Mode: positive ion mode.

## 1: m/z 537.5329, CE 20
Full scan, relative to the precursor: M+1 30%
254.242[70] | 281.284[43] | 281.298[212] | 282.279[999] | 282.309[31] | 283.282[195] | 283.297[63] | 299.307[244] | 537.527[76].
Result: C34H69N2O2+; most likely C34H68N2O2 as [M+H]+. No structure assigned. A better scan would help confirm this. (p = 0.92). Elutes at 4.8 min.
Chance of each structure for C34H68N2O2 [M+H]+: N-[2-(hexadecanoylamino)ethyl]hexadecanamide, CCCCCCCCCCCCCCCC(=O)NCCNC(=O)CCCCCCCCCCCCCCC (0.44) | 2-hexyl-N-[2-(2-hexyldecanoylamino)ethyl]decanamide, CCCCCCCCC(CCCCCC)C(=O)NCCNC(=O)C(CCCCCC)CCCCCCCC (0.03) | not listed (0.53)
Peak formulas, by exact mass: m/z 281.284 C19H37O+ | m/z 282.279 C18H36NO+ | m/z 299.307 C18H39N2O+

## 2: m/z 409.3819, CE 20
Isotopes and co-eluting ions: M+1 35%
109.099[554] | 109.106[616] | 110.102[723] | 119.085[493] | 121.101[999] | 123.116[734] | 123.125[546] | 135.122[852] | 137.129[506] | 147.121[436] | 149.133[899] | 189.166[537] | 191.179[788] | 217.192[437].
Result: Ion formula probably C30H49+. Some main peaks are unassigned, so the spectrum may be mixed. Elutes at 4.9 min.

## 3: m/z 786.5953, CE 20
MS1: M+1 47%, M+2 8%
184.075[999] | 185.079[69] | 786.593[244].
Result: Ion formula probably C44H85NO8P+. Likely class: Glycerophospholipids. (p = 0.81). Elutes at 4.8 min.

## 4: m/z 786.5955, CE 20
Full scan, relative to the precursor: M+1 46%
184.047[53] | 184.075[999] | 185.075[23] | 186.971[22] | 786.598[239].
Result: Ion formula probably C44H85NO8P+. (p = 0.71). Elutes at 4.8 min.
Peak formulas, by exact mass: m/z 184.075 C12H10NO+ | m/z 786.598 C44H85NO8P+ precursor

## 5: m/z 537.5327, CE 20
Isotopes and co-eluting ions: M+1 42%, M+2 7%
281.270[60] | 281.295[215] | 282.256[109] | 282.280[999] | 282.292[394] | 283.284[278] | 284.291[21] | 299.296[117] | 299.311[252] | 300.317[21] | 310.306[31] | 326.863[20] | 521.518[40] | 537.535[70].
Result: [M+H]+ of C34H68N2O2; a weak lead is N-[2-(hexadecanoylamino)ethyl]hexadecanamide, CCCCCCCCCCCCCCCC(=O)NCCNC(=O)CCCCCCCCCCCCCCC or something close to it. Likely class: Fatty Acyls. (p = 0.64). Elutes at 4.9 min.
Chance of each structure for C34H68N2O2 [M+H]+: N-[2-(hexadecanoylamino)ethyl]hexadecanamide, CCCCCCCCCCCCCCCC(=O)NCCNC(=O)CCCCCCCCCCCCCCC (0.64) | not listed (0.36)
Peak formulas, by exact mass: m/z 281.295 C18H37N2+ | m/z 282.280 C18H36NO+ | m/z 299.296 C19H39O2+ | m/z 537.535 C34H69N2O2+ precursor

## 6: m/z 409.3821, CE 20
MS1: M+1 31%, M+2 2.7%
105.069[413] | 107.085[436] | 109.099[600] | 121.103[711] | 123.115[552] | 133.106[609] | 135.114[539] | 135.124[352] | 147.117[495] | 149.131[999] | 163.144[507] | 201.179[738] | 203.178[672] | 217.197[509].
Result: Composition C30H49+; not identified further. A better scan would help confirm this. Some main peaks are unassigned, so the spectrum may be mixed. Elutes at 4.9 min.

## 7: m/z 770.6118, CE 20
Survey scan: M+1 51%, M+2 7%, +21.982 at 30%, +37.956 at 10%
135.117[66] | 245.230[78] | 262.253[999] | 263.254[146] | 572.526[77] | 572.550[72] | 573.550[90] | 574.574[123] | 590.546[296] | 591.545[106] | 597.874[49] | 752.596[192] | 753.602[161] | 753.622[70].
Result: A weak lead: HexCer 38:2;O3, C44H83NO9, [M+H]+. (p = 0.51). Elutes at 4.7 min.
Peak formulas, by exact mass: m/z 135.117 C10H15+ | m/z 262.253 C18H32N+ | m/z 572.526 C34H70NO5+ | m/z 590.546 C38H72NO3+

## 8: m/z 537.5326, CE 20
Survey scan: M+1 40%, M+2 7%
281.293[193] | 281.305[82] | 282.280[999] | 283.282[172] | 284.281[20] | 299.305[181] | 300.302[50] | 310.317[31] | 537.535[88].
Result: [M+H]+ of C34H68N2O2; a weak lead is N-[2-(hexadecanoylamino)ethyl]hexadecanamide, CCCCCCCCCCCCCCCC(=O)NCCNC(=O)CCCCCCCCCCCCCCC or something close to it. Likely class: Fatty Acyls. (p = 0.68). Elutes at 4.8 min.
Chance of each structure for C34H68N2O2 [M+H]+: N-[2-(hexadecanoylamino)ethyl]hexadecanamide, CCCCCCCCCCCCCCCC(=O)NCCNC(=O)CCCCCCCCCCCCCCC (0.68) | not listed (0.32)
Peak formulas, by exact mass: m/z 282.280 C18H36NO+ | m/z 299.305 C18H39N2O+ | m/z 537.535 C34H69N2O2+ precursor

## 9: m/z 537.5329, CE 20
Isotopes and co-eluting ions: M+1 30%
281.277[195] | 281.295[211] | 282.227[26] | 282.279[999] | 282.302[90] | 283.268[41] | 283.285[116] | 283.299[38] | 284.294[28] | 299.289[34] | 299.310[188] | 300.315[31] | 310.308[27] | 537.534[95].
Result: [M+H]+ of C34H68N2O2; a weak lead is N-[2-(hexadecanoylamino)ethyl]hexadecanamide, CCCCCCCCCCCCCCCC(=O)NCCNC(=O)CCCCCCCCCCCCCCC or something close to it. Likely class: Fatty Acyls. (p = 0.66). Elutes at 4.8 min.
Chance of each structure for C34H68N2O2 [M+H]+: N-[2-(hexadecanoylamino)ethyl]hexadecanamide, CCCCCCCCCCCCCCCC(=O)NCCNC(=O)CCCCCCCCCCCCCCC (0.66) | not listed (0.34)
Peak formulas, by exact mass: m/z 281.295 C18H37N2+ | m/z 282.279 C18H36NO+ | m/z 537.534 C34H69N2O2+ precursor

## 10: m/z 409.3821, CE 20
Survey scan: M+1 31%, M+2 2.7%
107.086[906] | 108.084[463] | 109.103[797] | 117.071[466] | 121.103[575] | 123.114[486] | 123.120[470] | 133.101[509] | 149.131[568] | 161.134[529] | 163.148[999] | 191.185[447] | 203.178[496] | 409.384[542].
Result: Composition C30H49+; not identified further. Some main peaks are unassigned, so the spectrum may be mixed. Elutes at 4.9 min.

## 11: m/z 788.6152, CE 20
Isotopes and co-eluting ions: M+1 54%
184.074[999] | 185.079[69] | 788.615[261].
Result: C44H87NO8P+; most likely C44H86NO8P as [M+H]+. No structure assigned. Likely class: Glycerophospholipids. A better scan would help confirm this. (p = 0.83). Elutes at 4.9 min.
Peak formulas, by exact mass: m/z 184.074 C5H15NO4P+ | m/z 788.615 C44H87NO8P+ precursor

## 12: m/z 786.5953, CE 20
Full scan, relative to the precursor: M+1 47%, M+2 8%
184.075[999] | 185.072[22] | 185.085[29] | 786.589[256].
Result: Ion formula probably C44H85NO8P+. (p = 0.82). Elutes at 4.8 min.
Peak formulas, by exact mass: m/z 184.075 C12H10NO+

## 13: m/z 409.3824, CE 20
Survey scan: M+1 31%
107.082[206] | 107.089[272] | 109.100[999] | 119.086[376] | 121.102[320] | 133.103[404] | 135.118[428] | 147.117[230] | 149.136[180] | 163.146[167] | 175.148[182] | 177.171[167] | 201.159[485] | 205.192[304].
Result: Composition C30H49+; not identified further. Some main peaks are unassigned, so the spectrum may be mixed. Elutes at 4.9 min.

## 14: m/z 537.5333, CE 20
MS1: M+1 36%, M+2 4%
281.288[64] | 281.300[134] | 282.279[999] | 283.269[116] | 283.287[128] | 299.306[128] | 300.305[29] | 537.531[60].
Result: [M+H]+ of C34H68N2O2; a weak lead is N-[2-(hexadecanoylamino)ethyl]hexadecanamide, CCCCCCCCCCCCCCCC(=O)NCCNC(=O)CCCCCCCCCCCCCCC or something close to it. Likely class: Fatty Acyls. (p = 0.66). Elutes at 4.8 min.
Chance of each structure for C34H68N2O2 [M+H]+: N-[2-(hexadecanoylamino)ethyl]hexadecanamide, CCCCCCCCCCCCCCCC(=O)NCCNC(=O)CCCCCCCCCCCCCCC (0.66) | not listed (0.34)
Peak formulas, by exact mass: m/z 282.279 C18H36NO+ | m/z 299.306 C18H39N2O+ | m/z 537.531 C34H69N2O2+ precursor

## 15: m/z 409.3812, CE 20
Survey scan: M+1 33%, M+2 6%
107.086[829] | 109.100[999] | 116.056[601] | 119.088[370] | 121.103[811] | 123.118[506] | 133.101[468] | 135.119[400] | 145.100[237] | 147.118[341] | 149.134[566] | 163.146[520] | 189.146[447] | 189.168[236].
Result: Ion formula probably C30H49+. A better scan would help confirm this. Some main peaks are unassigned, so the spectrum may be mixed. Elutes at 4.9 min.

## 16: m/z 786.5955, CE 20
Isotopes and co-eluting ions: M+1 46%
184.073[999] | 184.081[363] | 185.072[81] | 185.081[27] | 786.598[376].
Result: Composition C44H85NO8P+; not identified further. Likely class: Glycerophospholipids. A better scan would help confirm this. (p = 0.98). Elutes at 4.8 min.
Peak formulas, by exact mass: m/z 184.073 C5H15NO4P+ | m/z 786.598 C44H85NO8P+ precursor

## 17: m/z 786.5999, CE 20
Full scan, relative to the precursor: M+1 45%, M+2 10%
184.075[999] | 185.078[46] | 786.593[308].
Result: Composition C44H85NO8P+; not identified further. Likely class: Glycerophospholipids. A better scan would help confirm this. (p = 0.93). Elutes at 4.8 min.

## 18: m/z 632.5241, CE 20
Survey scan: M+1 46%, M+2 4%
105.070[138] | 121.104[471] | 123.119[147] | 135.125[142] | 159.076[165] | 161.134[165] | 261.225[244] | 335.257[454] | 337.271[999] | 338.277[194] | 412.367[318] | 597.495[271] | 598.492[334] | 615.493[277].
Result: Ion formula probably C39H70NO5+. Elutes at 4.7 min.
Peak formulas, by exact mass: m/z 105.070 C8H9+ | m/z 335.257 C21H35O3+ | m/z 337.271 C21H37O3+ | m/z 615.493 C39H67O5+

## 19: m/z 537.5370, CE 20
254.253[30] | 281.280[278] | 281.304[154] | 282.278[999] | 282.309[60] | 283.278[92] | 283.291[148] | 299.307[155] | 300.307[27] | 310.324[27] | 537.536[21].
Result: C34H69N2O2+; most likely C34H68N2O2 as [M+H]+. No structure assigned. A better scan would help confirm this. (p = 0.92). Elutes at 4.9 min.
Chance of each structure for C34H68N2O2 [M+H]+: N-[2-(hexadecanoylamino)ethyl]hexadecanamide, CCCCCCCCCCCCCCCC(=O)NCCNC(=O)CCCCCCCCCCCCCCC (0.44) | 2-hexyl-N-[2-(2-hexyldecanoylamino)ethyl]decanamide, CCCCCCCCC(CCCCCC)C(=O)NCCNC(=O)C(CCCCCC)CCCCCCCC (0.03) | not listed (0.53)
Peak formulas, by exact mass: m/z 282.278 C18H36NO+ | m/z 299.307 C18H39N2O+ | m/z 537.536 C34H69N2O2+ precursor

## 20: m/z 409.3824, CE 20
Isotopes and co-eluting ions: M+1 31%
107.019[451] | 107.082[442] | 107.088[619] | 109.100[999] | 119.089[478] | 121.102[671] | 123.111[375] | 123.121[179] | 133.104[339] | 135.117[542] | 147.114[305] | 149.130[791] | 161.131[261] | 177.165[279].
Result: Composition C30H49+; not identified further. A better scan would help confirm this. Some main peaks are unassigned, so the spectrum may be mixed. Elutes at 4.9 min.

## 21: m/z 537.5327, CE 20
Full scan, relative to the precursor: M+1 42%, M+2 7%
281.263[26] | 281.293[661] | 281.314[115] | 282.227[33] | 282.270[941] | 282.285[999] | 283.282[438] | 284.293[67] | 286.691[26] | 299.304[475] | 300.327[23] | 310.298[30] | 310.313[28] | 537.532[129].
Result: Composition C34H69N2O2+; not identified further. A better scan would help confirm this. Some main peaks are unassigned, so the spectrum may be mixed. Elutes at 4.9 min.

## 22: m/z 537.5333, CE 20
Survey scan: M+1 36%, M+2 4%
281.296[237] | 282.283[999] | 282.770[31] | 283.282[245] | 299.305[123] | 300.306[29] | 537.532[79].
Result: Composition C34H69N2O2+; not identified further. A better scan would help confirm this. Some main peaks are unassigned, so the spectrum may be mixed. Elutes at 4.8 min.

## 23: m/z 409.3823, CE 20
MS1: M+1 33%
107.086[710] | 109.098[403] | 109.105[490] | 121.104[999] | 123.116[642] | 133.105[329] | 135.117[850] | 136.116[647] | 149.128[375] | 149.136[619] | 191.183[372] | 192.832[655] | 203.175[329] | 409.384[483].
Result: Composition C30H49+; not identified further. A better scan would help confirm this. Some main peaks are unassigned, so the spectrum may be mixed. Elutes at 4.9 min.

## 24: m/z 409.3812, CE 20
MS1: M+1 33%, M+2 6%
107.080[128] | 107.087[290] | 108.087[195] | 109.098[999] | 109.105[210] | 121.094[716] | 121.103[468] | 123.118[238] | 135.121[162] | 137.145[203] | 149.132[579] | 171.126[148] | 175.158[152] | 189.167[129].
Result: Ion formula probably C30H49+. Some main peaks are unassigned, so the spectrum may be mixed. Elutes at 4.9 min.

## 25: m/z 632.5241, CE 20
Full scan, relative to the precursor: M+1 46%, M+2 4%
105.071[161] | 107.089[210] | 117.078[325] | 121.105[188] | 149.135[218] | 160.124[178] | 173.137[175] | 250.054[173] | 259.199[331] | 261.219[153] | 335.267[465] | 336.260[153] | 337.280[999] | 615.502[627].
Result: Composition C39H70NO5+; not identified further. Some main peaks are unassigned, so the spectrum may be mixed. Elutes at 4.7 min.

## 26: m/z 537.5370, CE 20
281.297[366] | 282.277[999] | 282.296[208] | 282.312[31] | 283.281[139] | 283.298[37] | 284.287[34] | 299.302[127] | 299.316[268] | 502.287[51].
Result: Composition C34H69N2O2+; not identified further. A better scan would help confirm this. Elutes at 4.9 min.

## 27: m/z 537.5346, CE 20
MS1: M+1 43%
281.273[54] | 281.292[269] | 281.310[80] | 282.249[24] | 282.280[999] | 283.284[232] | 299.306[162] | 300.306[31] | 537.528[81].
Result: [M+H]+ of C34H68N2O2; a weak lead is N-[2-(hexadecanoylamino)ethyl]hexadecanamide, CCCCCCCCCCCCCCCC(=O)NCCNC(=O)CCCCCCCCCCCCCCC or something close to it. Likely class: Fatty Acyls. (p = 0.68). Elutes at 4.8 min.
Chance of each structure for C34H68N2O2 [M+H]+: N-[2-(hexadecanoylamino)ethyl]hexadecanamide, CCCCCCCCCCCCCCCC(=O)NCCNC(=O)CCCCCCCCCCCCCCC (0.68) | not listed (0.32)
Peak formulas, by exact mass: m/z 282.280 C18H36NO+ | m/z 299.306 C18H39N2O+

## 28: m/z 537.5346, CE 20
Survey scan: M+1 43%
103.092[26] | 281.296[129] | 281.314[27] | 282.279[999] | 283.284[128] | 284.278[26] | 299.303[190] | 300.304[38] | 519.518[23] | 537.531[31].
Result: [M+H]+ of C34H68N2O2; a weak lead is N-[2-(hexadecanoylamino)ethyl]hexadecanamide, CCCCCCCCCCCCCCCC(=O)NCCNC(=O)CCCCCCCCCCCCCCC or something close to it. Likely class: Fatty Acyls. (p = 0.68). Elutes at 4.8 min.
Chance of each structure for C34H68N2O2 [M+H]+: N-[2-(hexadecanoylamino)ethyl]hexadecanamide, CCCCCCCCCCCCCCCC(=O)NCCNC(=O)CCCCCCCCCCCCCCC (0.68) | not listed (0.32)
Peak formulas, by exact mass: m/z 281.296 C18H37N2+ | m/z 282.279 C18H36NO+ | m/z 299.303 C18H39N2O+ | m/z 537.531 C34H69N2O2+ precursor

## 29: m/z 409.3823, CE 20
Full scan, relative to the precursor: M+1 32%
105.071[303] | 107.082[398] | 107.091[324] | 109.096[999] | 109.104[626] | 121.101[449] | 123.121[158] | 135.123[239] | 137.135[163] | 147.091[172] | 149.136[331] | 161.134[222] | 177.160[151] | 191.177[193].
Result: Ion formula probably C30H49+. Some main peaks are unassigned, so the spectrum may be mixed. Elutes at 4.9 min.

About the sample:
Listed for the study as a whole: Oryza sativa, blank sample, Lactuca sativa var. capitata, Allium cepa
Mass spectrometer: Waters Xevo G2 Q-Tof
This injection: cultivar: Gohyakumangoku; tissue: caryopsis; organism: Oryza sativa
Title: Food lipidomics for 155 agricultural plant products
